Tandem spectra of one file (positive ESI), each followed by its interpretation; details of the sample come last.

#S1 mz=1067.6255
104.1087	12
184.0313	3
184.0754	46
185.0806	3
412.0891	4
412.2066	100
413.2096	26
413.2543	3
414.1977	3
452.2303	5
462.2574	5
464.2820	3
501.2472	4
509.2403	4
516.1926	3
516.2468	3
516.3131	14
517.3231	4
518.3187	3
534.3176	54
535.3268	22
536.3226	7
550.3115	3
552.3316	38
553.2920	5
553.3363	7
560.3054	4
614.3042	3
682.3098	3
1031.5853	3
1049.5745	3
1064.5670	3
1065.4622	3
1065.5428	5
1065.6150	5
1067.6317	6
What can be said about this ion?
Likely the lipid PC 18:2 (C26H48NO8P, [2M+H]+). Another ion of the same compound would help confirm this. Observed at 5.3 min.

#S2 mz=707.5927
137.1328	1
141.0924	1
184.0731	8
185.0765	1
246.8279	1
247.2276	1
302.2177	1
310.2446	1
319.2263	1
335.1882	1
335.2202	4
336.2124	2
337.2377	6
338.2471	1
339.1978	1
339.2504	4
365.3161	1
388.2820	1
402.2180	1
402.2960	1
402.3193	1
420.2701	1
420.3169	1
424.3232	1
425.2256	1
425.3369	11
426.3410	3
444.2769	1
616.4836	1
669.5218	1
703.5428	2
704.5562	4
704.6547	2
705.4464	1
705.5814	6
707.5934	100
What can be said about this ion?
By mass alone: 141.0924 C8H13O2+, 137.1328 C10H17+. Observed at 9.6 min.

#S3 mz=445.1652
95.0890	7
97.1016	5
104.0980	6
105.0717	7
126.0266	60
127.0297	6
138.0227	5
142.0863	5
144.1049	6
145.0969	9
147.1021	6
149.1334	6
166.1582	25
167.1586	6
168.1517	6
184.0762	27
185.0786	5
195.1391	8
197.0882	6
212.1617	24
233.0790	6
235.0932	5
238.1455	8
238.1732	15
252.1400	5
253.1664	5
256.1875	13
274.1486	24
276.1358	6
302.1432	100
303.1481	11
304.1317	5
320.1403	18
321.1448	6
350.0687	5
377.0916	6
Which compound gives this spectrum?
C16H33N2O8S2+; most likely C16H32N2O8S2 as [M+H]+. No structure assigned. This scan alone may not settle the call. Observed at 3.0 min.
Possible structures for C16H32N2O8S2 [M+H]+ (probability): 14% O=C(CCCCCCCCCCC(=O)NCCS(=O)(=O)O)NCCS(=O)(=O)O (in silico); 86% something else
Assigned peaks: 97.1016 = C7H13+; 105.0717 = C5H13S+; 138.0227 = C3H8NO3S+; 142.0863 = C7H12NO2+; 145.0969 = C6H13N2O2+; 147.1021 = C7H15O3+; 149.1334 = C11H17+; 166.1582 = C11H20N+; 195.1391 = C12H19O2+; 252.1400 = C14H22NOS+; 274.1486 = C13H24NO3S+; 302.1432 = C14H24NO4S+; 350.0687 = C13H20NO6S2+

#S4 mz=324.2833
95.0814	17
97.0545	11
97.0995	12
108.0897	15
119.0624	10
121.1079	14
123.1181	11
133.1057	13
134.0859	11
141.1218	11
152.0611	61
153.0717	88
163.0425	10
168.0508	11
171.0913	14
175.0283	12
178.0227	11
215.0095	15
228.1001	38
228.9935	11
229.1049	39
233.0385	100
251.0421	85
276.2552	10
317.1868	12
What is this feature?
By mass alone: 123.1181 C9H15+, 97.0995 C7H13+. Observed at 2.1 min.

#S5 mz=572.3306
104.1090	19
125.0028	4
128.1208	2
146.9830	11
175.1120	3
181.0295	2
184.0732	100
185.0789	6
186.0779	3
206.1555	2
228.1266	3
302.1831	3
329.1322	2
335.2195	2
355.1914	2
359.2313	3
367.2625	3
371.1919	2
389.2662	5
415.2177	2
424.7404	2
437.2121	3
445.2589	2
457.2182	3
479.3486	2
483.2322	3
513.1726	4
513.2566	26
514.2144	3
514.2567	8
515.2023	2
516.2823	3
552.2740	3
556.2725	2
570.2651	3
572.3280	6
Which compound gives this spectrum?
Tentative composition C27H52NNaO8P+. Another ion of the same compound would help confirm this. Observed at 5.5 min.
Assigned peaks: 513.2566 = C24H43NaO8P+; 514.2567 = C23H42NNaO8P+; 572.3280 = precursor

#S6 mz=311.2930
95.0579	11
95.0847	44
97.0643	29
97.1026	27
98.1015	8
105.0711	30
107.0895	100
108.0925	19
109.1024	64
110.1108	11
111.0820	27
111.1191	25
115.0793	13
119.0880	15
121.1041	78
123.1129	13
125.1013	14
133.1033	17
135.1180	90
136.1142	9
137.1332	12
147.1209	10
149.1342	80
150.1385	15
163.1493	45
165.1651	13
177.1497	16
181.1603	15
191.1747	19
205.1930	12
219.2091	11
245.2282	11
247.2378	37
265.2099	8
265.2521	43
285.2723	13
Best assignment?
Ion formula C20H39O2+; adduct and structure open. Much of the strong signal is not assigned to this ion. Observed at 2.2 min.

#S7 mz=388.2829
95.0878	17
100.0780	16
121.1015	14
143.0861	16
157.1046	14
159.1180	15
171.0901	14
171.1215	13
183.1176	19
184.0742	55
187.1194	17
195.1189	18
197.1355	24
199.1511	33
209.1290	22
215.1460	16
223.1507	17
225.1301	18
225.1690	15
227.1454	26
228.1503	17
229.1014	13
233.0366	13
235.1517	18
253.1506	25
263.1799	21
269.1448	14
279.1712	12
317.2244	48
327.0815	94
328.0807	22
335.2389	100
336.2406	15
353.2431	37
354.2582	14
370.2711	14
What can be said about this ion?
Losses from the precursor: H2O to 370.2711, H2O + NH3 to 353.2431. By mass alone: 121.1015 C9H13+. Observed at 4.3 min.

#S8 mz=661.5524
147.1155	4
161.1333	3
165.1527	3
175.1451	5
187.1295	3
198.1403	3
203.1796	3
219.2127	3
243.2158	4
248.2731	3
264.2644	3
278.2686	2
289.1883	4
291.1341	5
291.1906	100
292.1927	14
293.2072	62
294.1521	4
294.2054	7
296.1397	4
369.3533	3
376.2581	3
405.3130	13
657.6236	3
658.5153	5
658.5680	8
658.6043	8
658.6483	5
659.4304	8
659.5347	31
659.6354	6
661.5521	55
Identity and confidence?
Candidate ion formulas, none certain: C40H73N2O5+ (70% of fragment height). Observed at 10.0 min.

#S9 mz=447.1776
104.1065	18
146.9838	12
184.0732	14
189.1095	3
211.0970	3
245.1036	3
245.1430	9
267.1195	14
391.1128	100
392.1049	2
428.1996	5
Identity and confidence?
Losses from the precursor: C4H8 to 391.1128. By mass alone: 104.1065 C5H14NO+. Commonly read as 104.1065 (choline), though other structures fit. Observed at 2.9 min.

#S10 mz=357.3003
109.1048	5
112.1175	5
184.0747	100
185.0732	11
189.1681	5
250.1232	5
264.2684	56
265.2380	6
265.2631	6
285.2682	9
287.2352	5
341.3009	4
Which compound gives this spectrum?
Candidate ion formulas, none certain: C22H37N4+ (59% of fragment height). Observed at 7.6 min.

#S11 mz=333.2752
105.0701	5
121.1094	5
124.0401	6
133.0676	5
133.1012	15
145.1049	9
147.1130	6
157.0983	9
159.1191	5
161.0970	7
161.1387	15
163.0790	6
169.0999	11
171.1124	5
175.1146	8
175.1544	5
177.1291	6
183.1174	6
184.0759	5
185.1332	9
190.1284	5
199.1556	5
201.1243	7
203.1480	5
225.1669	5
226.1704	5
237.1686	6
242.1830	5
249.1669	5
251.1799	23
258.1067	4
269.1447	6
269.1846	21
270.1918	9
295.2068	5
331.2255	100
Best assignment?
By mass alone: 133.1012 C10H13+, 105.0701 C8H9+. Observed at 5.0 min.

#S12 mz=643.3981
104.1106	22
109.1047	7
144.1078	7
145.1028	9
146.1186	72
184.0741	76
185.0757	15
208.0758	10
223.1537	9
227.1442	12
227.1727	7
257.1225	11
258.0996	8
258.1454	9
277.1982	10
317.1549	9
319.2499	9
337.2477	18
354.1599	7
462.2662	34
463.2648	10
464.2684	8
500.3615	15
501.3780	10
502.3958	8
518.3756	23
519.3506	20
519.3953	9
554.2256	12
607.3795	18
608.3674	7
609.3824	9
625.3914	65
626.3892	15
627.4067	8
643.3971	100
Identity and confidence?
Losses from the precursor: H2O to 625.3914, 2 H2O to 607.3795. By mass alone: 146.1186 C7H16NO2+. Observed at 4.2 min.

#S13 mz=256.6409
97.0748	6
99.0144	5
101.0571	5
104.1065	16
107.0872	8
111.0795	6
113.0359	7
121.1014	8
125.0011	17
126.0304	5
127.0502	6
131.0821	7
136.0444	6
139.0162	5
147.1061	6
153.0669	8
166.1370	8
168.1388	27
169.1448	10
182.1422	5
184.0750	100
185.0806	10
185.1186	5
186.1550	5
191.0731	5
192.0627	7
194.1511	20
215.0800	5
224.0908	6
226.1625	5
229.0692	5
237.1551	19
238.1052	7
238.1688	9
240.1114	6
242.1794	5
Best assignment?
Not annotated. Observed at 3.2 min.

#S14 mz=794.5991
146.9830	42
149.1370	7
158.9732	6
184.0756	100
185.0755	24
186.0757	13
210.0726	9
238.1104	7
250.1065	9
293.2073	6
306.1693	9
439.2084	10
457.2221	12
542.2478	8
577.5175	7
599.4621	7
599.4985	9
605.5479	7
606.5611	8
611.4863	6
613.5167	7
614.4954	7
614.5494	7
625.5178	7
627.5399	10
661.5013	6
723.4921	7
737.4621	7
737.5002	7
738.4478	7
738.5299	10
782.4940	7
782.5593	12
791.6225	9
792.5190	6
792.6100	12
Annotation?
A weak lead: PC O-38:5, C46H84NO7P, [M+H]+. This scan alone may not settle the call. Observed at 10.1 min.
Assigned peaks: 146.9830 = C4H4O4P+; 186.0757 = C8H12NO4+; 250.1065 = C13H16NO4+; 306.1693 = C17H24NO4+; 577.5175 = C37H69O4+; 605.5479 = C39H73O4+; 613.5167 = C40H69O4+; 614.5494 = C40H72NO3+

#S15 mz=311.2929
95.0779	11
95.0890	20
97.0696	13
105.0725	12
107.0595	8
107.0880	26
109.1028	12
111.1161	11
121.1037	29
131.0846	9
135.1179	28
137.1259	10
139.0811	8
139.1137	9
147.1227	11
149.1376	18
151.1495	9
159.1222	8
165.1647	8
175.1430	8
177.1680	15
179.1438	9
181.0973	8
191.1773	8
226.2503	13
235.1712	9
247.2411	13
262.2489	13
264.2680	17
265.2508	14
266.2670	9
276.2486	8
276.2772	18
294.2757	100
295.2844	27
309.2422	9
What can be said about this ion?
Tentative composition C20H39O2+. Much of the strong signal is not assigned to this ion. Observed at 5.4 min.

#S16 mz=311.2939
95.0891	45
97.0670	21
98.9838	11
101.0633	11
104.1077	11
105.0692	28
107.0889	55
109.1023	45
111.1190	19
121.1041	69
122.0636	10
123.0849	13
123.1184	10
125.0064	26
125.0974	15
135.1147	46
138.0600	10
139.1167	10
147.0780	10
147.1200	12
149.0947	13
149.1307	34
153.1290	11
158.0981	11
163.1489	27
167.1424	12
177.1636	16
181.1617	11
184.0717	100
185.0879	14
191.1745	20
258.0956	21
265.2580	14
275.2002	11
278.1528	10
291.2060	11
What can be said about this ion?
By mass alone: 125.0974 C8H13O+, 109.1023 C8H13+, 104.1077 C5H14NO+. Observed at 3.8 min.

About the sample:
Source given for the study: animalia
Acquired on: maXis
Preparation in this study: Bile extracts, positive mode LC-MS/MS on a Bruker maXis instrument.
Method: positive mode LC-MS/MS, maXis
Material: bile
Data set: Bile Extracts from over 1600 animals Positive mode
